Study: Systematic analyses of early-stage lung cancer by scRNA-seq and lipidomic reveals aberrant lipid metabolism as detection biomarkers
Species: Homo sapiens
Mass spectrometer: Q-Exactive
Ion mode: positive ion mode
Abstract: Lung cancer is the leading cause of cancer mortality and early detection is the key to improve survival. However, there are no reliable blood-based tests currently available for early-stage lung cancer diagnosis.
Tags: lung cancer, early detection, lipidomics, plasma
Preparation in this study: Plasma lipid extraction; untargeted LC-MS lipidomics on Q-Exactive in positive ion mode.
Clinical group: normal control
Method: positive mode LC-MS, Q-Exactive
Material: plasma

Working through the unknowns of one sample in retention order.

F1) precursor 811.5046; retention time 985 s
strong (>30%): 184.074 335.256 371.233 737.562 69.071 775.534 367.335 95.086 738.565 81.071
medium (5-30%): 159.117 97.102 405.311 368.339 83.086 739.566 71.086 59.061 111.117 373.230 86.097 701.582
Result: Mass differences fit HCl to 775.534. By mass alone: 111.117 C8H15+, 97.102 C7H13+, 95.086 C7H11+, 86.097 C5H12N+, 83.086 C6H11+, 81.071 C6H9+, 71.086 C5H11+, 69.071 C5H9+, 59.061 C2H7N2+. No confident formula. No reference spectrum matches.

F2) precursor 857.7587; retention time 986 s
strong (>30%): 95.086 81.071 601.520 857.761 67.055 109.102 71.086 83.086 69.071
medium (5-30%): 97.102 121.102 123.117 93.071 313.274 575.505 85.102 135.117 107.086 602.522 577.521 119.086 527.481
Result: Ion C55H101O6+, likely [M+H]+ of C55H100O6; structure open. Confidence 0.84.
Peaks: m/z 857.761 C55H101O6+ (precursor); m/z 601.520 C39H69O4+; m/z 577.521 C37H69O4+; m/z 575.505 C37H67O4+; m/z 527.481 C36H63O2+; m/z 313.274 C19H37O3+; m/z 135.117 C10H15+; m/z 123.117 C9H15+; m/z 121.102 C9H13+; m/z 119.086 C9H11+; m/z 109.102 C8H13+; m/z 107.086 C8H11+; m/z 97.102 C7H13+; m/z 95.086 C7H11+; m/z 93.071 C7H9+; m/z 85.102 C6H13+; m/z 83.086 C6H11+; m/z 81.071 C6H9+; m/z 71.086 C5H11+; m/z 69.071 C5H9+; m/z 67.055 C5H7+

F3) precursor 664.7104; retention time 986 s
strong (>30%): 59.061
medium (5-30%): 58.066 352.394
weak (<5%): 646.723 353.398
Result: By mass alone: 59.061 C2H7N2+, 58.066 C3H8N+. Formula candidates: C43H90N3O+ 0.17. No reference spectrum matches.

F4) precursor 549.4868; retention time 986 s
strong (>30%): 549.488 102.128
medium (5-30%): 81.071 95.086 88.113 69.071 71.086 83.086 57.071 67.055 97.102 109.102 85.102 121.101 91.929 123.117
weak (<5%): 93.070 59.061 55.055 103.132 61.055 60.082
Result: The ion is C35H65O4+. Confidence 1.00.
Peaks: m/z 549.488 C35H65O4+ (precursor); m/z 123.117 C9H15+; m/z 121.101 C9H13+; m/z 109.102 C8H13+; m/z 97.102 C7H13+; m/z 95.086 C7H11+; m/z 93.070 C7H9+; m/z 85.102 C6H13+; m/z 83.086 C6H11+; m/z 81.071 C6H9+; m/z 71.086 C5H11+; m/z 69.071 C5H9+; m/z 67.055 C5H7+; m/z 57.071 C4H9+; m/z 55.055 C4H7+

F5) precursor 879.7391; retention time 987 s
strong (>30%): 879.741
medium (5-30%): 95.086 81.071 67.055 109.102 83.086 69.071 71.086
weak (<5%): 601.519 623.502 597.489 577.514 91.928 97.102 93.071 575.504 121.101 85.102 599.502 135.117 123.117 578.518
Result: Ion C55H100NaO6+, likely [M+Na]+ of C55H100O6; structure open. Confidence 0.89.
Peaks: m/z 879.741 C55H100NaO6+ (precursor); m/z 623.502 C39H68NaO4+; m/z 577.514 C35H70NaO4+; m/z 135.117 C10H15+; m/z 123.117 C9H15+; m/z 121.101 C9H13+; m/z 109.102 C8H13+; m/z 97.102 C7H13+; m/z 95.086 C7H11+; m/z 93.071 C7H9+; m/z 85.102 C6H13+; m/z 83.086 C6H11+; m/z 81.071 C6H9+; m/z 71.086 C5H11+; m/z 69.071 C5H9+; m/z 67.055 C5H7+

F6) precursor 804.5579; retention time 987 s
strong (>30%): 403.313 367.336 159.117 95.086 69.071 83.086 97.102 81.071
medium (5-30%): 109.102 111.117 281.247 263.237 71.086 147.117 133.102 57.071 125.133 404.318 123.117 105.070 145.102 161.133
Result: By mass alone: 125.133 C9H17+, 111.117 C8H15+, 109.102 C8H13+, 105.070 C8H9+, 97.102 C7H13+, 95.086 C7H11+, 83.086 C6H11+, 81.071 C6H9+, 71.086 C5H11+, 69.071 C5H9+, 57.071 C4H9+. No confident formula. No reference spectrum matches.

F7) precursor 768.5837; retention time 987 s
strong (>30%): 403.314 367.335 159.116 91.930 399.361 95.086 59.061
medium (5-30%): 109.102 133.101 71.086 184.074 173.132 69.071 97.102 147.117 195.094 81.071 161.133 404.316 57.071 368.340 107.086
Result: Best ion formula, uncertain: C40H82NO12+. This spectrum alone may not be enough to confirm it. Confidence 0.60.
Peaks: m/z 399.361 C28H47O+; m/z 367.335 C27H43+; m/z 173.132 C13H17+; m/z 161.133 C12H17+; m/z 159.116 C12H15+; m/z 147.117 C11H15+; m/z 133.101 C10H13+; m/z 109.102 C8H13+; m/z 107.086 C8H11+; m/z 97.102 C7H13+; m/z 95.086 C7H11+; m/z 81.071 C6H9+; m/z 71.086 C5H11+; m/z 69.071 C5H9+; m/z 57.071 C4H9+

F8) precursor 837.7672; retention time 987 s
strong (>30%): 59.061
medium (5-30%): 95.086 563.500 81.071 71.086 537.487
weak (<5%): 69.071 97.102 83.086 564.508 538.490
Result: Best ion formula, uncertain: C52H102NO6+. The selected precursor is its M+1 isotope peak.

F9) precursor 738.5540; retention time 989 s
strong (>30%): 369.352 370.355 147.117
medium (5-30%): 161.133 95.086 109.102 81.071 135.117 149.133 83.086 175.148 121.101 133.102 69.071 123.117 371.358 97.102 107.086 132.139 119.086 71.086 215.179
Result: By mass alone: 133.102 C10H13+, 132.139 C7H18NO+, 119.086 C9H11+, 109.102 C8H13+, 107.086 C8H11+, 97.102 C7H13+, 95.086 C7H11+, 83.086 C6H11+, 81.071 C6H9+, 71.086 C5H11+, 69.071 C5H9+. No confident formula. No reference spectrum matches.

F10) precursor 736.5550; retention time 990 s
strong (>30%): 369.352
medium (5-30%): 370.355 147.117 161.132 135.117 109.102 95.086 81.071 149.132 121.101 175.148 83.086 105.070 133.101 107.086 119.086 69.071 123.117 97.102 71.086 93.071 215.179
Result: By mass alone: 109.102 C8H13+, 107.086 C8H11+, 105.070 C8H9+, 97.102 C7H13+, 95.086 C7H11+, 93.071 C7H9+, 83.086 C6H11+, 81.071 C6H9+, 71.086 C5H11+, 69.071 C5H9+. No confident formula. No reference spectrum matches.

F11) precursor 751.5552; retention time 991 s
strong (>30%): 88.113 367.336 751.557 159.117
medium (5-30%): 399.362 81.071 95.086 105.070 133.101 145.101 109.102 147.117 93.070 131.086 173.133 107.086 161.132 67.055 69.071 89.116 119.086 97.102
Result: By mass alone: 109.102 C8H13+, 107.086 C8H11+, 105.070 C8H9+, 97.102 C7H13+, 95.086 C7H11+, 93.070 C7H9+, 88.113 C5H14N+, 81.071 C6H9+, 69.071 C5H9+, 67.055 C5H7+. No confident formula. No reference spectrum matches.

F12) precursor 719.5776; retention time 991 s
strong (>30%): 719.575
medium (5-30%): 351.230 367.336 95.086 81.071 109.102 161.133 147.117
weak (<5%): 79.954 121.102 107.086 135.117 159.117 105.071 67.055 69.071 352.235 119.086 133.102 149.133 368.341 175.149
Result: Probably CE 22:6, C49H76O2, as [M+Na]+. Confidence 0.80.
Peaks: m/z 719.575 C49H76NaO2+ (precursor); m/z 351.230 C22H32NaO2+; m/z 175.149 C13H19+; m/z 161.133 C12H17+; m/z 159.117 C12H15+; m/z 149.133 C11H17+; m/z 147.117 C11H15+; m/z 135.117 C10H15+; m/z 133.102 C10H13+; m/z 121.102 C9H13+; m/z 119.086 C9H11+; m/z 109.102 C8H13+; m/z 107.086 C8H11+; m/z 105.071 C8H9+; m/z 95.086 C7H11+; m/z 81.071 C6H9+; m/z 69.071 C5H9+; m/z 67.055 C5H7+

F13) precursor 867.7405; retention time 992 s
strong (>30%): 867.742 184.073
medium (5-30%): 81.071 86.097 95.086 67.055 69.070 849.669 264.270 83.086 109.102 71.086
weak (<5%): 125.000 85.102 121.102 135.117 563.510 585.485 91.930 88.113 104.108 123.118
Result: By mass alone: 135.117 C10H15+, 123.118 C9H15+, 121.102 C9H13+, 109.102 C8H13+, 104.108 C5H14NO+, 95.086 C7H11+, 88.113 C5H14N+, 86.097 C5H12N+, 85.102 C6H13+, 83.086 C6H11+, 81.071 C6H9+, 71.086 C5H11+, 69.070 C5H9+, 67.055 C5H7+. No confident formula. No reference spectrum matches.

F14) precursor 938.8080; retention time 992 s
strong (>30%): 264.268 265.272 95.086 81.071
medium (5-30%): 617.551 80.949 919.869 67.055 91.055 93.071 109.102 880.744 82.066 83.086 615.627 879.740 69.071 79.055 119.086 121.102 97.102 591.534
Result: Best ion formula, uncertain: C60H108NO6+. Confidence 0.74.
Peaks: m/z 880.744 C56H98NO6+ (loss of C4H10); m/z 879.740 C57H99O6+ (loss of C3H9N); m/z 617.551 C40H73O4+; m/z 591.534 C38H71O4+; m/z 264.268 C18H34N+; m/z 121.102 C9H13+; m/z 119.086 C9H11+; m/z 109.102 C8H13+; m/z 97.102 C7H13+; m/z 95.086 C7H11+; m/z 93.071 C7H9+; m/z 91.055 C7H7+; m/z 83.086 C6H11+; m/z 81.071 C6H9+; m/z 79.055 C6H7+; m/z 69.071 C5H9+; m/z 67.055 C5H7+

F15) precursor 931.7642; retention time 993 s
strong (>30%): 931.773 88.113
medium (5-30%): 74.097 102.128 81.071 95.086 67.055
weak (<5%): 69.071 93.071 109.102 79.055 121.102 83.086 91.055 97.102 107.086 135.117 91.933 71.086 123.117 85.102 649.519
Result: Best ion formula, uncertain: C59H104NaO6+. Another ion of the same compound would help confirm this.
